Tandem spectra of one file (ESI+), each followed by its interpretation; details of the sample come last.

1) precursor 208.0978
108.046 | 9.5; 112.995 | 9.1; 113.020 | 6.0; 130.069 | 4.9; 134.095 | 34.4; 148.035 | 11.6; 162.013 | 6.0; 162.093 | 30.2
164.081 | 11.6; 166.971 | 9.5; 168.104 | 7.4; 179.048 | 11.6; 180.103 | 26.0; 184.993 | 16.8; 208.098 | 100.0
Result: Tentative composition C11H14NO3+. Retention time: 301 s.

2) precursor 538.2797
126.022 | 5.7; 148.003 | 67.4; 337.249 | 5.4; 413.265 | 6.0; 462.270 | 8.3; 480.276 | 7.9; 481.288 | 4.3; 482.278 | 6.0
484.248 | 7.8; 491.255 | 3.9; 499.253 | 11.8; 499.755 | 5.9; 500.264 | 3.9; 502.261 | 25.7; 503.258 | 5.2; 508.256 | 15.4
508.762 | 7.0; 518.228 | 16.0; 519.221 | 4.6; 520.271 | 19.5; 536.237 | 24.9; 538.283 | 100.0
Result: Likely formula C26H45NO7S ([M+Na]+, ion C26H45NNaO7S+). Class: Steroids and steroid derivatives. Retention time: 306 s.
Chance of each structure for C26H45NO7S [M+Na]+: 0.30 taurohyocholic acid, CC(CCC(=O)NCCS(=O)(=O)O)C1CCC2C3C(O)C(O)C4CC(O)CCC4(C)C3CCC12C; 0.04 CC(CCC(=O)NCCS(=O)(=O)O)C1CCC2C3C(O)CC4CC(O)CCC4(C)C3C(O)CC12C; 0.04 CC(CCC(=O)NCCS(=O)(=O)O)C1CCC2C3CC(O)C4CC(O)CCC4(C)C3CC(O)C12C; 0.62 something else
Assigned peaks: 126.022 C2H8NO3S+; 337.249 C22H34NaO+; 413.265 C24H38NaO4+; 500.264 C23H43NNaO7S+ (loss of C3H2); 520.271 C26H43NNaO6S+ (loss of H2O); 538.283 precursor

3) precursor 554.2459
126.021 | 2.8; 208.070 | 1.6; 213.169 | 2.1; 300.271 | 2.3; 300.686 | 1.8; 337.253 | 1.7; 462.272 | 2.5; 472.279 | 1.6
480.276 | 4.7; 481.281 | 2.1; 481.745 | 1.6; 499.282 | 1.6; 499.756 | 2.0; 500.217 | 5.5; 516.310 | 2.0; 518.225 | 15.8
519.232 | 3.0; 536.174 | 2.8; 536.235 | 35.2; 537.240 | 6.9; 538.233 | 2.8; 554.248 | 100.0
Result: Neutral losses: H2O to 536.235, 2 H2O to 518.225, 3 H2O to 500.217. No confident formula. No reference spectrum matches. Retention time: 307 s.

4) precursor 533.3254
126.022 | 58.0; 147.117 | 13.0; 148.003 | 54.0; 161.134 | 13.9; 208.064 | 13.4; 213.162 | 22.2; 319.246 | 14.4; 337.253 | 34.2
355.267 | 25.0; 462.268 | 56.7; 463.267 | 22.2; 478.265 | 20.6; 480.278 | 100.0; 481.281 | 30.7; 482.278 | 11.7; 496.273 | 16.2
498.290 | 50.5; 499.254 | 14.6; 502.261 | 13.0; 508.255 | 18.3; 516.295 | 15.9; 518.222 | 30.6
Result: Tentatively taurohyocholic acid, CC(CCC(=O)NCCS(=O)(=O)O)C1CCC2C3C(O)C(O)C4CC(O)CCC4(C)C3CCC12C or a related isomer (C26H45NO7S, [M+NH4]+). Class: Steroids and steroid derivatives. Retention time: 309 s.
Chance of each structure for C26H45NO7S [M+NH4]+: 0.12 taurohyocholic acid, CC(CCC(=O)NCCS(=O)(=O)O)C1CCC2C3C(O)C(O)C4CC(O)CCC4(C)C3CCC12C; 0.88 something else
Assigned peaks: 126.022 C2H8NO3S+; 147.117 C11H15+; 208.064 C7H14NO4S+; 319.246 C21H35S+; 462.268 C26H40NO4S+ (loss of H9NO3); 463.267 C25H39N2O4S+ (loss of CH10O3); 480.278 C26H42NO5S+ (loss of 2 H2O + NH3); 498.290 C26H44NO6S+ (loss of H2O + NH3)

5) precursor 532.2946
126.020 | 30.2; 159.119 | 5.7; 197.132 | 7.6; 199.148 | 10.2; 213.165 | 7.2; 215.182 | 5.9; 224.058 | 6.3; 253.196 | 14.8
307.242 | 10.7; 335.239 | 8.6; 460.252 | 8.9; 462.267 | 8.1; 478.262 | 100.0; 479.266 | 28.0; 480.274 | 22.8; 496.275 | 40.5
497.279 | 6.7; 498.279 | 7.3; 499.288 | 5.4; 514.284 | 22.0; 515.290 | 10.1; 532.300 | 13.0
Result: Tentatively CC(CC(O)C(=O)NCCS(=O)(=O)O)C1CCC2C3C(O)CC4CC(O)CCC4(C)C3CC(O)C12C or a related isomer (C26H45NO8S, [M+H]+). Class: Steroids and steroid derivatives. Retention time: 314 s.
Chance of each structure for C26H45NO8S [M+H]+: 0.17 CC(CC(O)C(=O)NCCS(=O)(=O)O)C1CCC2C3C(O)CC4CC(O)CCC4(C)C3CC(O)C12C; 0.03 CC(CC(O)C(=O)NCCS(=O)(=O)O)C1CC(O)C2C3C(O)CC4CC(O)CCC4(C)C3CCC12C; 0.80 something else
Assigned peaks: 126.020 C5H4NO3+; 197.132 C15H17+; 199.148 C15H19+; 213.165 C16H21+; 224.058 C7H14NO5S+; 253.196 C19H25+; 307.242 C23H31+; 460.252 C26H38NO4S+ (loss of H8O4); 478.262 C26H40NO5S+ (loss of 3 H2O); 496.275 C26H42NO6S+ (loss of 2 H2O); 514.284 C26H44NO7S+ (loss of H2O); 532.300 precursor

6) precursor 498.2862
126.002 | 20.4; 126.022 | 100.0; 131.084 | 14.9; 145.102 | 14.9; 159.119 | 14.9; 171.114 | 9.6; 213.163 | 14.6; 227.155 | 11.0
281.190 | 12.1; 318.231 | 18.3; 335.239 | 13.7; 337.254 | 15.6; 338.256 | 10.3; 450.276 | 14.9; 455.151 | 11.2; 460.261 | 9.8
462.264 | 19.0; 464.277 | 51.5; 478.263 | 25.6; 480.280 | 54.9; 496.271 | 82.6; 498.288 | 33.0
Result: Composition C26H44NO6S+; not identified further. This scan alone may not settle the call. Retention time: 318 s.

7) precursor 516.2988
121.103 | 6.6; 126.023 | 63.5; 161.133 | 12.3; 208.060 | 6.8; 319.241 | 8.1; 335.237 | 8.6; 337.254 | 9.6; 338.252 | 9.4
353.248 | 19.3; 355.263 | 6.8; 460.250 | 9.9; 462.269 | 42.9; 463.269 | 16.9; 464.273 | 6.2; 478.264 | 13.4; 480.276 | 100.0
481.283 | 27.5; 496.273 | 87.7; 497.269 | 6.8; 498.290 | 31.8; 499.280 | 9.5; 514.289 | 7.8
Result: Likely taurohyocholic acid, CC(CCC(=O)NCCS(=O)(=O)O)C1CCC2C3C(O)C(O)C4CC(O)CCC4(C)C3CCC12C or a close isomer (C26H45NO7S, [M+H]+). Class: Steroids and steroid derivatives. Retention time: 320 s.
Chance of each structure for C26H45NO7S [M+H]+: 0.18 taurohyocholic acid, CC(CCC(=O)NCCS(=O)(=O)O)C1CCC2C3C(O)C(O)C4CC(O)CCC4(C)C3CCC12C; 0.05 CC(CCC(=O)NCCS(=O)(=O)O)C1CCC2C3CC(O)C4CC(O)CCC4(C)C3CC(O)C12C; 0.03 CC(CCC(=O)NCCS(=O)(=O)O)C1CCC2C3(O)CCC4CC(O)CCC4(C)C3CC(O)C12C; 0.74 something else
Assigned peaks: 126.023 C2H8NO3S+; 161.133 C12H17+; 208.060 C10H10NO4+; 319.241 C24H31+; 335.237 C24H31O+; 337.254 C24H33O+; 353.248 C24H33O2+; 355.263 C24H35O2+; 462.269 C26H40NO4S+ (loss of 3 H2O); 480.276 C26H42NO5S+ (loss of 2 H2O); 498.290 C26H44NO6S+ (loss of H2O)

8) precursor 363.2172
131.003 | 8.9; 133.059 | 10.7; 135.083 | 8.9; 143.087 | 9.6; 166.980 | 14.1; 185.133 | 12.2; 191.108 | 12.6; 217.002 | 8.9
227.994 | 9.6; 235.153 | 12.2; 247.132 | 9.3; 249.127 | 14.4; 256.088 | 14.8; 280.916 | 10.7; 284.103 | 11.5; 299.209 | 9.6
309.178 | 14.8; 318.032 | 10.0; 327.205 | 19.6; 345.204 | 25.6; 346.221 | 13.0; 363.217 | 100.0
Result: Likely formula C21H30O5 ([M+H]+, ion C21H31O5+). Retention time: 327 s.

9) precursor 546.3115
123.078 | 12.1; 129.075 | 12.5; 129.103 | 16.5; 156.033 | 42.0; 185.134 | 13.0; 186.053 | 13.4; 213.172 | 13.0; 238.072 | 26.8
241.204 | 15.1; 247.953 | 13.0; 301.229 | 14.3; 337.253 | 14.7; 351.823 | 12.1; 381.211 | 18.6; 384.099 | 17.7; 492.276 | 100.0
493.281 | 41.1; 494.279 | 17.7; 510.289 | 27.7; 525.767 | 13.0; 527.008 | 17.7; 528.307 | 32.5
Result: Tentative composition C27H48NO8S+. Class: Steroids and steroid derivatives. Retention time: 331 s.
Chance of each structure for C27H47NO8S [M+H]+: 0.48 CC(CCC(=O)NC(CO)CS(=O)(=O)O)C1CCC2C3C(O)CC4CC(O)CCC4(C)C3CC(O)C12C; 0.52 something else
Assigned peaks: 156.033 C3H10NO4S+; 185.134 C14H17+; 238.072 C11H12NO5+; 337.253 C24H33O+; 381.211 C21H33O4S+; 510.289 C27H44NO6S+ (loss of 2 H2O)

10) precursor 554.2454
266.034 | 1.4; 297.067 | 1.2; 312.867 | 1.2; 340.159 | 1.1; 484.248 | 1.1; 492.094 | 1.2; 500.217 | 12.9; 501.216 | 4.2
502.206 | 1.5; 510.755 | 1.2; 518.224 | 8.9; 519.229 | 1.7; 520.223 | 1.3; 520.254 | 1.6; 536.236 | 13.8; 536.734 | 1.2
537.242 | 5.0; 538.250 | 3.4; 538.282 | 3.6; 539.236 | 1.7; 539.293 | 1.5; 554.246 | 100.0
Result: Neutral losses: H2O to 536.236, 2 H2O to 518.224, 3 H2O to 500.217. Formula candidates: C23H40NO14+ (67% of fragment height); C30H34F2N3O5+ (74% of fragment height). Top candidate: [M+H]+ of C23H39NO14. If C23H40NO14+: fragment formulas: 536.236 C23H38NO13+, 518.224 C23H36NO12+, 501.216 C20H37O14+, 500.217 C23H34NO11+, 340.159 C13H26NO9+, 266.034 C4H12NO12+. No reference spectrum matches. Retention time: 341 s.

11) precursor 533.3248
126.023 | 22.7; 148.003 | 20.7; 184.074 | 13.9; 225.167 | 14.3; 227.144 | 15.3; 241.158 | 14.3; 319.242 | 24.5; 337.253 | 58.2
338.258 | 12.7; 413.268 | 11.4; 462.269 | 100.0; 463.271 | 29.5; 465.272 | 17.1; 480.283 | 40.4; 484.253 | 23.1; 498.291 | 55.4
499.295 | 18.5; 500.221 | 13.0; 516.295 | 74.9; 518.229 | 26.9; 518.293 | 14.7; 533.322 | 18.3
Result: Likely Taurocholic acid, CC(CCC(=O)NCCS(=O)(=O)O)C1CCC2C3C(O)CC4CC(O)CCC4(C)C3CC(O)C12C or a close isomer (C26H45NO7S, [M+NH4]+). Class: Steroids and steroid derivatives. Retention time: 342 s.
Chance of each structure for C26H45NO7S [M+NH4]+: 0.37 Taurocholic acid, CC(CCC(=O)NCCS(=O)(=O)O)C1CCC2C3C(O)CC4CC(O)CCC4(C)C3CC(O)C12C; 0.09 CC(CCC(=O)NCCS(=O)(=O)O)C1CCC2C3(O)CCC4CC(O)CCC4(C)C3CC(O)C12C; 0.05 CC(CCC(=O)NCCS(=O)(=O)O)C1CCC2C3C(O)CC4CC(O)CCC4(C)C3(O)CCC12C; 0.05 CC1CC(O)CC2CC(O)C3C(CC(O)C4(C)C(C(C)CCC(=O)NCCS(=O)(=O)O)CCC34)C12; 0.04 CC(CCC(=O)NCCS(=O)(=O)O)C1C(O)CC2C3C(O)CC4CC(O)CCC4(C)C3CCC21C; 0.40 something else
Assigned peaks: 126.023 C2H8NO3S+; 225.167 C14H25S+; 227.144 C16H19O+; 241.158 C17H21O+; 462.269 C26H40NO4S+ (loss of H9NO3); 498.291 C26H44NO6S+ (loss of H2O + NH3); 533.322 precursor

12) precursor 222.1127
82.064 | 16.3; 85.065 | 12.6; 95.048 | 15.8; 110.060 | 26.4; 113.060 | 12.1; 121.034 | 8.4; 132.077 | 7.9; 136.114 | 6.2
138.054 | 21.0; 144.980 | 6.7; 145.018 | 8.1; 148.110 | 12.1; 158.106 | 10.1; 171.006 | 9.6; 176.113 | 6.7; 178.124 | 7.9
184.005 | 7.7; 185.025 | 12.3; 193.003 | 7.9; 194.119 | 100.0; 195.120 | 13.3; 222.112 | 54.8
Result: Likely formula C12H15NO3 ([M+H]+, ion C12H16NO3+). Retention time: 354 s.
Chance of each structure for C12H15NO3 [M+H]+: 0.14 CCC(C)C1C(=O)OCc2ccc(C=O)n21; 0.07 CC(C)CC1C(=O)OCc2ccc(C=O)n21; 0.79 something else
Assigned peaks: 85.065 C5H9O+; 110.060 C6H8NO+; 113.060 C6H9O2+; 138.054 C7H8NO2+ (loss of C5H8O); 178.124 C11H16NO+ (loss of CO2); 194.119 C11H16NO2+ (loss of CO); 222.112 precursor

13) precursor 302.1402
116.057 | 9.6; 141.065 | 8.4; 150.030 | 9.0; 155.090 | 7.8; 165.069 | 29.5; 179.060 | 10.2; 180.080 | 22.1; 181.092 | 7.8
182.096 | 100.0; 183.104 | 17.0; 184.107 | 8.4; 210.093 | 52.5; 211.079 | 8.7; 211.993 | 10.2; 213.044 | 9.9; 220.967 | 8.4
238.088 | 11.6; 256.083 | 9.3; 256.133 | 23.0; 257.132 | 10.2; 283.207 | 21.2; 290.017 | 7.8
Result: Likely formula C17H19NO4 ([M+H]+, ion C17H20NO4+). Retention time: 357 s.
Chance of each structure for C17H19NO4 [M+H]+: 0.31 COC(=O)C1=C(C)NC(C)=C(C(=O)OC)C1c1ccccc1; 0.10 COC(=O)Cc1[nH]cc(CCc2ccccc2)c1C(=O)OC; 0.05 2-(1,8-diethyl-4-oxo-9H-pyrano[3,4-b]indol-1-yl)acetic acid, CCc1cccc2c3c([nH]c12)C(CC)(CC(=O)O)OCC3=O; 0.54 something else
Assigned peaks: 165.069 C13H9+; 182.096 C13H12N+; 210.093 C14H12NO+ (loss of C3H8O3); 238.088 C15H12NO2+ (loss of C2H8O2); 256.133 C16H18NO2+ (loss of CH2O2)

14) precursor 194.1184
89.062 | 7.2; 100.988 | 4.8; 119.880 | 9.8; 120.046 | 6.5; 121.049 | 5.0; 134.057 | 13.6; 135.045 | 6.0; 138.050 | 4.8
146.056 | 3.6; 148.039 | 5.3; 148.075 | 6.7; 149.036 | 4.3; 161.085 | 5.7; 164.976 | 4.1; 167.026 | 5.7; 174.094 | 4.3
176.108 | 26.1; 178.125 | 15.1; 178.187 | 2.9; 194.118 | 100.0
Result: Likely formula C11H15NO2 ([M+H]+, ion C11H16NO2+). Retention time: 358 s.

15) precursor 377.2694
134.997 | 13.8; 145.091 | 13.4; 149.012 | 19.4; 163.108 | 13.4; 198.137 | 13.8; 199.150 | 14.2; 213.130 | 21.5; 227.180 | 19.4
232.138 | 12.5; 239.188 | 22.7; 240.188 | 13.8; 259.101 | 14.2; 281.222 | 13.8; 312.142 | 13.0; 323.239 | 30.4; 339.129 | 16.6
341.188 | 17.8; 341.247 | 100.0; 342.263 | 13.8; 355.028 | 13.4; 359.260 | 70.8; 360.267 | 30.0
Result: Likely formula C23H36O4 ([M+H]+, ion C23H37O4+). Much of the strong signal is not assigned to this ion. Retention time: 367 s.

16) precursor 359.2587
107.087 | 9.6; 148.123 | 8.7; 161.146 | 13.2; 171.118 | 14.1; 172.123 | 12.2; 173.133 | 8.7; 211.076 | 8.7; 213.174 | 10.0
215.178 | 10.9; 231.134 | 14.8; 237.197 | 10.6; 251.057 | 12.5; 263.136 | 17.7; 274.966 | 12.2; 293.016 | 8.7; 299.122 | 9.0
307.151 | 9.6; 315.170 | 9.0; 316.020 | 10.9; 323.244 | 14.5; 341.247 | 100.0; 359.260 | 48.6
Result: Composition C23H35O3+; not identified further. Retention time: 368 s.

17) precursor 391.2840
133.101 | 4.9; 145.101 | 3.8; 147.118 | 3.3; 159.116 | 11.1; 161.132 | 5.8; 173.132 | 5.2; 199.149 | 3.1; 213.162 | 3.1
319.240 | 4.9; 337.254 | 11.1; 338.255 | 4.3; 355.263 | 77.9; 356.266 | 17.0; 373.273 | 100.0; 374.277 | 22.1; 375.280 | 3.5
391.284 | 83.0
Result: Tentatively cholic acid, CC(CCC(=O)O)C1CCC2C3C(O)CC4CC(O)CCC4(C)C3CC(O)C12C or a related isomer (C24H40O5, [M+H-H2O]+). Class: Steroids and steroid derivatives. Retention time: 373 s.
Chance of each structure: 0.06 3beta-Hydroxy-11-oxo-5beta-cholan-24-oic Acid, CC(CCC(=O)O)C1CCC2C3CCC4CC(O)CCC4(C)C3C(=O)CC12C as [M+H]+; 0.04 cholic acid, CC(CCC(=O)O)C1CCC2C3C(O)CC4CC(O)CCC4(C)C3CC(O)C12C as [M+H-H2O]+; 0.04 3a,7k-chenodeoxy-cholic-acid, CC(CCC(=O)O)C1CCC2C3C(=O)CC4CC(O)CCC4(C)C3CCC12C as [M+H]+; 0.86 something else
Assigned peaks: 133.101 C10H13+; 159.116 C12H15+; 161.132 C12H17+; 173.132 C13H17+; 337.254 C24H33O+ (loss of 3 H2O); 355.263 C24H35O2+ (loss of 2 H2O); 373.273 C24H37O3+ (loss of H2O); 391.284 precursor

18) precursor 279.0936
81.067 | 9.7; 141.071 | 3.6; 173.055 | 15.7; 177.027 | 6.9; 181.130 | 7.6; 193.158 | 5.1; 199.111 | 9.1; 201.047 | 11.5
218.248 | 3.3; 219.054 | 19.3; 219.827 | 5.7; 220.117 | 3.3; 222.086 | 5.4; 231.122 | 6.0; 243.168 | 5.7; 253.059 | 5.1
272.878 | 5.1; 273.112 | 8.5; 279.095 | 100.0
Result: Tentative composition C18H16OP+. Retention time: 377 s.

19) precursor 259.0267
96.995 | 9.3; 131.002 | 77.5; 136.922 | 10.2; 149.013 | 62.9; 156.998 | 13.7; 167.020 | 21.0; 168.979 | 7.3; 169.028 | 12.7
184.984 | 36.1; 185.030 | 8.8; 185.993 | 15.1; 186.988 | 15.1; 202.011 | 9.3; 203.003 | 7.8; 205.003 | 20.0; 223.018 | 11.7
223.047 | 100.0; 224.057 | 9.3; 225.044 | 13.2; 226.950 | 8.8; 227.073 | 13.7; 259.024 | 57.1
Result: Reads as metal adduct ion. Retention time: 380 s.

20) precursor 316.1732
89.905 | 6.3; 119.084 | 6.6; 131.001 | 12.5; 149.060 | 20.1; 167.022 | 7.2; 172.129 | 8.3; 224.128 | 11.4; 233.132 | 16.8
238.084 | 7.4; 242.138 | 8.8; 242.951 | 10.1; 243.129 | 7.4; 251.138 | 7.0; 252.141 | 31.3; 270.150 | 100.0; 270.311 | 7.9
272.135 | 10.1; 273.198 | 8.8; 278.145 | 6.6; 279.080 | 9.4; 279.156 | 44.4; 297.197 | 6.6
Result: Tentative composition C15H26NO6+. The call may need more than this one scan. Much of the strong signal is not assigned to this ion. Retention time: 395 s.

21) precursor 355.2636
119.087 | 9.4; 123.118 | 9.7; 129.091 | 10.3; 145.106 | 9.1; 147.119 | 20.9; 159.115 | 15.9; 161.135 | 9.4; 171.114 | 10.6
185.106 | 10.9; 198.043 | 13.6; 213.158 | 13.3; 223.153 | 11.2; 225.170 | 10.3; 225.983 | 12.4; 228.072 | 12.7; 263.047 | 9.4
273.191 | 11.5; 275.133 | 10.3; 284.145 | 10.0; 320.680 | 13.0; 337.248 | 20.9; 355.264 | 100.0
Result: Tentative composition C24H35O2+. Much of the strong signal is not assigned to this ion. Retention time: 396 s.

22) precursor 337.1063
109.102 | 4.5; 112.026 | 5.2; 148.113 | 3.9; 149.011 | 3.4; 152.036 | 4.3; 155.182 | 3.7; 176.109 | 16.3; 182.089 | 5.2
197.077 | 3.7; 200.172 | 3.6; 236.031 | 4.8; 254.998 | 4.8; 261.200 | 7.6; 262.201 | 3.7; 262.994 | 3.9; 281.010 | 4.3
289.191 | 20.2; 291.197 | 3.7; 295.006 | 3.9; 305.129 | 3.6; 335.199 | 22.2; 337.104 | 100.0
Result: Fragments with one fitting formula: 148.113 C10H14N+, 109.102 C8H13+. No confident formula. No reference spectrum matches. Retention time: 410 s.

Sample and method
Organism: Mus musculus
Instrument: Bruker impact HD (Q-TOF)
Material: maternal liver
Time: embryonic day 17.5
Data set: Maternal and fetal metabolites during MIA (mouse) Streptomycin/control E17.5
